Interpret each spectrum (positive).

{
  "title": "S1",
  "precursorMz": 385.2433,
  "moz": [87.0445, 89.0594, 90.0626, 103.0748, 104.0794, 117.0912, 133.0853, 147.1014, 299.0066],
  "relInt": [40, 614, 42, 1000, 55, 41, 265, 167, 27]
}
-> Tentatively COCCOCCOCCOCCOCCOCCOCCOCCO (C17H36O9, [M+H]+). Retention 3.4 min.
Ranked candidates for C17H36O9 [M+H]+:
COCCOCCOCCOCCOCCOCCOCCOCCO: 67%
none of these: 33%
Peak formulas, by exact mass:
87.0445 C4H7O2+
89.0594 C4H9O2+
103.0748 C5H11O2+
117.0912 C6H13O2+
133.0853 C6H13O3+
147.1014 C7H15O3+

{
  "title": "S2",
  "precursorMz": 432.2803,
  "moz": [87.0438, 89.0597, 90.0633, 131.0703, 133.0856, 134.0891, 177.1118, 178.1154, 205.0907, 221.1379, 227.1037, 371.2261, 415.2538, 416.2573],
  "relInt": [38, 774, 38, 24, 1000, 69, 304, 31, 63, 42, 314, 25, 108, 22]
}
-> Likely Nonaethylene glycol, OCCOCCOCCOCCOCCOCCOCCOCCOCCO (C18H38O10, [M+NH4]+). Likely class: Organooxygen compounds. Retention 3.2 min.
Ranked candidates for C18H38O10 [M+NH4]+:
Nonaethylene glycol, OCCOCCOCCOCCOCCOCCOCCOCCOCCO: 86%
none of these: 14%
Peak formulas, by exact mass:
89.0597 C4H9O2+
133.0856 C6H13O3+
177.1118 C8H17O4+
221.1379 C10H21O5+
415.2538 C18H39O10+ loss of NH3

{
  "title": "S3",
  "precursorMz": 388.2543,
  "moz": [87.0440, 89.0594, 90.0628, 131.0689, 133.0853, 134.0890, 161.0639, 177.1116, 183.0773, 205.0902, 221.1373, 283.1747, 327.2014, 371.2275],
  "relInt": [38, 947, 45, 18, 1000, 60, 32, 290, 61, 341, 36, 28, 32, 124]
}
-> Likely Octaethylene glycol, OCCOCCOCCOCCOCCOCCOCCOCCO (C16H34O9, [M+NH4]+). Likely class: Organooxygen compounds. Retention 3.1 min.
Ranked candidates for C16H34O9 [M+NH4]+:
Octaethylene glycol, OCCOCCOCCOCCOCCOCCOCCOCCO: 88%
none of these: 12%
Peak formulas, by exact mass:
89.0594 C4H9O2+
133.0853 C6H13O3+
177.1116 C8H17O4+
371.2275 C16H35O9+ loss of NH3

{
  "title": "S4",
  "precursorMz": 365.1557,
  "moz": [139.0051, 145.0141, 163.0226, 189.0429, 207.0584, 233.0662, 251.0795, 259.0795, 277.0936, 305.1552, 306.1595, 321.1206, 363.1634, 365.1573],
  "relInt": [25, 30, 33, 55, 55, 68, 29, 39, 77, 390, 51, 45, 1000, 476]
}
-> Ion formula probably C14H30KO8+. Another ion of the same compound would help confirm this. Retention 2.9 min.

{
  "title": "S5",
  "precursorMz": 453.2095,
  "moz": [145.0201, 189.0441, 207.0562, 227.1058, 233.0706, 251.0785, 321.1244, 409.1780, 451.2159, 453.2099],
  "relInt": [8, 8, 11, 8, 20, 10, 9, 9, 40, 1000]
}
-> Ion formula C18H38KO10+; adduct and structure open. Another ion of the same compound would help confirm this. Retention 3.2 min.

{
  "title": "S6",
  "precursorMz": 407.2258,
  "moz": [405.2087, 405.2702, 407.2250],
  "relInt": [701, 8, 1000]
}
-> Ion formula C17H36NaO9+; adduct and structure open. Another ion of the same compound would help confirm this. Retention 3.3 min.

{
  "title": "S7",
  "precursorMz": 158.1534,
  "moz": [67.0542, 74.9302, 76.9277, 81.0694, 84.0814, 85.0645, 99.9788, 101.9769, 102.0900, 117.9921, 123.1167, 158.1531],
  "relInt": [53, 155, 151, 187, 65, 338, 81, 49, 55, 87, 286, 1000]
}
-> Ion C9H20NO+, likely [M+H]+ of C9H19NO; structure open. Retention 0.3 min.
Ranked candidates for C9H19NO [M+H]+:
2,2,6,6-Tetramethyl-4-piperidinol, CC1(C)CC(O)CC(C)(C)N1: 53%
6-ethyl-2,2-dimethylpiperidin-4-ol, CCC1CC(O)CC(C)(C)N1: 6%
5-amino-1,3,3-trimethylcyclohexan-1-ol, CC1(C)CC(N)CC(C)(O)C1: 3%
none of these: 38%
Peak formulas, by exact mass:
67.0542 C5H7+ loss of C4H13NO
81.0694 C6H9+ loss of C3H11NO
84.0814 C5H10N+ loss of C4H10O
85.0645 C5H9O+ loss of C4H11N
123.1167 C9H15+ loss of H2O + NH3
158.1531 C9H20NO+ precursor

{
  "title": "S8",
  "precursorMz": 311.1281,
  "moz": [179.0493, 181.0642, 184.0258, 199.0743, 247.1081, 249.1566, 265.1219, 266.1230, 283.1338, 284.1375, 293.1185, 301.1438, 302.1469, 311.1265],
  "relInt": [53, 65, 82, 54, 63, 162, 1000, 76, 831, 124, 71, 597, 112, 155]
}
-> Ion formula probably C19H19O4+. Retention 2.3 min.

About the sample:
Source given for the study: Marine Sediment
Acquired on: impact
Extract: 50% methanol
Method: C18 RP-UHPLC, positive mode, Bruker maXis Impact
Material: marine reef sediment
Project: SEED Sediment Samples Dec 2018
Keywords: Marine Sediment, Reef, Soil
Repository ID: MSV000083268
